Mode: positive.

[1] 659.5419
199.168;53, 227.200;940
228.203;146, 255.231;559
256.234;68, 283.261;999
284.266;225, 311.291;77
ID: Likely CCCCCCCCCCCCCCCC(=O)OCCOCCOCCOCCOCCOC(=O)CCCCCCCCCCC or a close isomer (C38H74O8, [M+H]+). Elutes at 564 s.
Peak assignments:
199.168 C12H23O2+
227.200 C14H27O2+
255.231 C16H31O2+
283.261 C18H35O2+
311.291 C20H39O2+

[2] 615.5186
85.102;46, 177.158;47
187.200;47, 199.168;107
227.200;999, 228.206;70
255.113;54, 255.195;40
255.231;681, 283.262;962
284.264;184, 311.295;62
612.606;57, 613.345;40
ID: Tentative composition C36H71O7+. Elutes at 569 s.
Peak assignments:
199.168 C12H23O2+
227.200 C14H27O2+
255.195 C15H27O3+
255.231 C16H31O2+
283.262 C18H35O2+
Ranked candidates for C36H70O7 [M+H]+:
CCCCCCCCCCCCCCCC(=O)OCCOCCOCCOCCOC(=O)CCCCCCCCCCC, p=43%
none of these, p=57%

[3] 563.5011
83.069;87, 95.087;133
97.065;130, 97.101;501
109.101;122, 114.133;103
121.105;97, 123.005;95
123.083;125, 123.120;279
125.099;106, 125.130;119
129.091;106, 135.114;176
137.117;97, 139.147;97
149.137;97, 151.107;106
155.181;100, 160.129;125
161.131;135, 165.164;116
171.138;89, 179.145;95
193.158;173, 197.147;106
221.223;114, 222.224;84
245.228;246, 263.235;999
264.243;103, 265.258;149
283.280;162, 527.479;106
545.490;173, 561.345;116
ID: Tentative composition C36H67O4+. Elutes at 576 s.

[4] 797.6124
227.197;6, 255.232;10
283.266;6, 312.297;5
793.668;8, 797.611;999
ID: Tentative composition C44H86NaO10+. This ion alone may not settle the call. Elutes at 581 s.

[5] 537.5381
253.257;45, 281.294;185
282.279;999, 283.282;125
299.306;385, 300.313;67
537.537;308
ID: [M+H]+ of C34H68N2O2; a weak lead is N-[2-(hexadecanoylamino)ethyl]hexadecanamide, CCCCCCCCCCCCCCCC(=O)NCCNC(=O)CCCCCCCCCCCCCCC or something close to it. Elutes at 594 s.
Peak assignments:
281.294 C18H37N2+
282.279 C18H36NO+
537.537 C34H69N2O2+ (precursor)
Ranked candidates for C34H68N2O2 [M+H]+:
N-[2-(hexadecanoylamino)ethyl]hexadecanamide, CCCCCCCCCCCCCCCC(=O)NCCNC(=O)CCCCCCCCCCCCCCC, p=61%
none of these, p=39%

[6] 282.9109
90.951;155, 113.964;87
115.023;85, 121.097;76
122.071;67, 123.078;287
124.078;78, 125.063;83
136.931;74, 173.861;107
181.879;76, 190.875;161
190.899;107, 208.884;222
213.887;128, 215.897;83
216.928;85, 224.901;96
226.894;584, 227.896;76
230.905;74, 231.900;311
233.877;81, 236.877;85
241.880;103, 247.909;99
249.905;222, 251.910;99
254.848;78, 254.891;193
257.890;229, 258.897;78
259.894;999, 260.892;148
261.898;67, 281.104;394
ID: Reads as inorganic or metal-containing ion. Elutes at 606 s.

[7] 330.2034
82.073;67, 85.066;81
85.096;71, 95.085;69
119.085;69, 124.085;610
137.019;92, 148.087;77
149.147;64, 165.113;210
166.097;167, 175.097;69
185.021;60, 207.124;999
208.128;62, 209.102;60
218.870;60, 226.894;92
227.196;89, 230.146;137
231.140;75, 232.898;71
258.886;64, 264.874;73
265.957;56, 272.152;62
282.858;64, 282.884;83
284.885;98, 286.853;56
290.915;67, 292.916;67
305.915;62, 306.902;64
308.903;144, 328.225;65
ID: Low-mass fragments fit 166.097 C8H12N3O+, 119.085 C9H11+, 95.085 C7H11+. Elutes at 610 s.

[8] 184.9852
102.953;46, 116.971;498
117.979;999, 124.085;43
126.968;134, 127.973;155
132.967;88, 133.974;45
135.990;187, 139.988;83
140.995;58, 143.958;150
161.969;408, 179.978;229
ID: Reads as inorganic or metal-containing ion. Elutes at 613 s.

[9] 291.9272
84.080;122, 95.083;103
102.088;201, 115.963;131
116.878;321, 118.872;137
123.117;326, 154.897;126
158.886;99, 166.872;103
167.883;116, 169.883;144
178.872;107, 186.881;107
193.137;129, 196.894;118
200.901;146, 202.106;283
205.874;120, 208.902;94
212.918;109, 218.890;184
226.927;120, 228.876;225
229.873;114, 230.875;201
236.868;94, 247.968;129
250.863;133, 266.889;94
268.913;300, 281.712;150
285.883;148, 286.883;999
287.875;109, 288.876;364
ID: Reads as inorganic or metal-containing ion. Elutes at 613 s.

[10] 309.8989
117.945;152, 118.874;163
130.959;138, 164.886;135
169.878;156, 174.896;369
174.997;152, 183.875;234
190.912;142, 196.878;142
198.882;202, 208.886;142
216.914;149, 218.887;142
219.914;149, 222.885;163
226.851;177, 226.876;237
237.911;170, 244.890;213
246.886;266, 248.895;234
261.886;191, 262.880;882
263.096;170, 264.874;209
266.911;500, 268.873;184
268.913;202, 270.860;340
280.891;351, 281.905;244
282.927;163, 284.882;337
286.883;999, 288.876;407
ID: Reads as inorganic or metal-containing ion. Elutes at 614 s.

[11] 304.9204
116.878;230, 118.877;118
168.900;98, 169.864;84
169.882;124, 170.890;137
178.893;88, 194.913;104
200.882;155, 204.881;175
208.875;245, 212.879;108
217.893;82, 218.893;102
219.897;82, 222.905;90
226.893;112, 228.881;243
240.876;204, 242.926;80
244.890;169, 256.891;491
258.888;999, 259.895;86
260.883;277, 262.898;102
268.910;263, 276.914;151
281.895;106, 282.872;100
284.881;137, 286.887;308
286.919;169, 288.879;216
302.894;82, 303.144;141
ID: Reads as inorganic or metal-containing ion. Elutes at 614 s.

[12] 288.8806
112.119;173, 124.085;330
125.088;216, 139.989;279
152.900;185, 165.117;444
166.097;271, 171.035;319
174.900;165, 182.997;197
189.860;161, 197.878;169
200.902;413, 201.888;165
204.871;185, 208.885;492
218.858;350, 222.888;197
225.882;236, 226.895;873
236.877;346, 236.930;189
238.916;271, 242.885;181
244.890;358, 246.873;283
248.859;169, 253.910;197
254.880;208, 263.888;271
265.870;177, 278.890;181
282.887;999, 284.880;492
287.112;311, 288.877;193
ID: Reads as inorganic or metal-containing ion. Elutes at 614 s.

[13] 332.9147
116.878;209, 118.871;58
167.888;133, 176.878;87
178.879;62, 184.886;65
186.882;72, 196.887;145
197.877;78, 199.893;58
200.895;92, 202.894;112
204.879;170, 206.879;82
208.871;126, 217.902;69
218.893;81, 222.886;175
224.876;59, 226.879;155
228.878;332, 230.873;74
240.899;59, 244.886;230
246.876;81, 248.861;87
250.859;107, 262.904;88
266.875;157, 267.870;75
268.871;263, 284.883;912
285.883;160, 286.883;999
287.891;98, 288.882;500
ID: Reads as inorganic or metal-containing ion. Elutes at 614 s.

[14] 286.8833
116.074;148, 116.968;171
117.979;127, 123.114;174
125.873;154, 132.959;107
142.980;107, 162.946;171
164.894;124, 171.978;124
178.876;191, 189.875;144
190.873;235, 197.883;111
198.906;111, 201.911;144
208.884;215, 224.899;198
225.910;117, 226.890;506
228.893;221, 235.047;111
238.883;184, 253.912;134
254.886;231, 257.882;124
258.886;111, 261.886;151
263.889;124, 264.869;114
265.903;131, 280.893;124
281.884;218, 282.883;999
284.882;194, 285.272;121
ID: Reads as inorganic or metal-containing ion. Elutes at 615 s.

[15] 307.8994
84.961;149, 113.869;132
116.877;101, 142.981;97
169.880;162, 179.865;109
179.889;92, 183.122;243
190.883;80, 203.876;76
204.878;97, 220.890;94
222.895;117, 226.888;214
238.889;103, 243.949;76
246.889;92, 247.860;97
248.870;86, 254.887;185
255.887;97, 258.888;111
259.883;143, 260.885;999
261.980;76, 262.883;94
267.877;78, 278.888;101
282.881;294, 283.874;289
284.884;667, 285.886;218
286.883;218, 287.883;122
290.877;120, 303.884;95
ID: Reads as inorganic or metal-containing ion. Elutes at 615 s.

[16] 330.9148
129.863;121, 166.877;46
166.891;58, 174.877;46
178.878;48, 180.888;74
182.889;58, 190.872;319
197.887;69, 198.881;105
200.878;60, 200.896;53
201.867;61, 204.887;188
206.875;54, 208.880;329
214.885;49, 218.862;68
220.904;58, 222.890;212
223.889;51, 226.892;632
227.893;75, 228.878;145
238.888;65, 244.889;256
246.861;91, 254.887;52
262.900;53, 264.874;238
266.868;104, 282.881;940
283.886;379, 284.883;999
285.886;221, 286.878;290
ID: Reads as inorganic or metal-containing ion. Elutes at 615 s.

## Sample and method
Species: Homo sapiens
Instrument: maXis
This injection: extract: 90% ethanol-water; material: feces (swab extract)
Data set: AMG Veg 500 09222016
